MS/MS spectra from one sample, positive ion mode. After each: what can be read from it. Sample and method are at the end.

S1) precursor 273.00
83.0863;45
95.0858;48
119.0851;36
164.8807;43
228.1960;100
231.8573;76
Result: Reads as inorganic or metal-containing ion. A better scan would help confirm this. (p = 0.78). Eluted at 989 s.

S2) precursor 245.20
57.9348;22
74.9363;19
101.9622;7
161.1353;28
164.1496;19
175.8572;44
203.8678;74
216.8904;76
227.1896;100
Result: Reads as inorganic or metal-containing ion. (p = 0.80). Eluted at 992 s.

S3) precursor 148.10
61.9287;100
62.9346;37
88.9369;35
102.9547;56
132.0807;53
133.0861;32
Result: Reads as inorganic or metal-containing ion. (p = 0.80). Eluted at 990 s.

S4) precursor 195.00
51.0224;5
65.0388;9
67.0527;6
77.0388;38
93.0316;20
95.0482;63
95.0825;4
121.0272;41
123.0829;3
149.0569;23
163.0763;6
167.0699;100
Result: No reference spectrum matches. No formula scored well. Eluted at 991 s.

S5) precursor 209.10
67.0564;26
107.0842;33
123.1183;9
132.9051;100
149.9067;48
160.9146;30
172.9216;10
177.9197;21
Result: Reads as inorganic or metal-containing ion. A better scan would help confirm this. (p = 0.78). Eluted at 989 s.

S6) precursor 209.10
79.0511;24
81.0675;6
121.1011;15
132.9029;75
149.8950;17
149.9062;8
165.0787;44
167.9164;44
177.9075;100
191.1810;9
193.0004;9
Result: Reads as inorganic or metal-containing ion. (p = 0.80). Eluted at 991 s.

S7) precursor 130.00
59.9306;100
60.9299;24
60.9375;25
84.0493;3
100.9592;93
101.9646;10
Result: Reads as inorganic or metal-containing ion. (p = 0.80). Eluted at 991 s.

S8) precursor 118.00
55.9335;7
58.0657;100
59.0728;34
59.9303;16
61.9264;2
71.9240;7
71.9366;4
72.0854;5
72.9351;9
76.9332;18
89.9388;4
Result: Reads as inorganic or metal-containing ion. A better scan would help confirm this. (p = 0.78). Eluted at 991 s.

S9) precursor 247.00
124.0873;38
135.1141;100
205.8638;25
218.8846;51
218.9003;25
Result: Reads as inorganic or metal-containing ion. A better scan would help confirm this. (p = 0.78). Eluted at 989 s.

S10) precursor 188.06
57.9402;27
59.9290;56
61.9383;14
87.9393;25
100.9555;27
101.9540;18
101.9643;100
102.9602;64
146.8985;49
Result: Reads as inorganic or metal-containing ion. A better scan would help confirm this. (p = 0.78). Eluted at 990 s.

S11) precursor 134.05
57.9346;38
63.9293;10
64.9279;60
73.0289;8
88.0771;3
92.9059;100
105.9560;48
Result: Reads as inorganic or metal-containing ion. (p = 0.80). Eluted at 990 s.

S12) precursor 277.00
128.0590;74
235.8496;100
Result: Reads as inorganic or metal-containing ion. A better scan would help confirm this. (p = 0.78). Eluted at 988 s.

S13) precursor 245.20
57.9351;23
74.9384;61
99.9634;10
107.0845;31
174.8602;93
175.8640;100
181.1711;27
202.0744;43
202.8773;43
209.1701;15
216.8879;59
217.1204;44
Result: Reads as inorganic or metal-containing ion. A better scan would help confirm this. (p = 0.78). Eluted at 989 s.

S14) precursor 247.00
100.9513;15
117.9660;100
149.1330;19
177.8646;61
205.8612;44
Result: Reads as inorganic or metal-containing ion. A better scan would help confirm this. (p = 0.78). Eluted at 992 s.

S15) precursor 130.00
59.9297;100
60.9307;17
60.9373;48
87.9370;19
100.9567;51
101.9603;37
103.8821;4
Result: Reads as inorganic or metal-containing ion. (p = 0.80). Eluted at 989 s.

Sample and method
Sample origin: Mus musculus
Mass spectrometer: ABI Sciex 5600 TripleTOF
Sample metadata: treatment: none (chow diet); genotype: Ahr heterozygous (Ahr+/-); material: serum; chromatography: Reversed phase; ACQUITY UPLC BEH C18 (100 x 2.1mm,1.7um)
Project: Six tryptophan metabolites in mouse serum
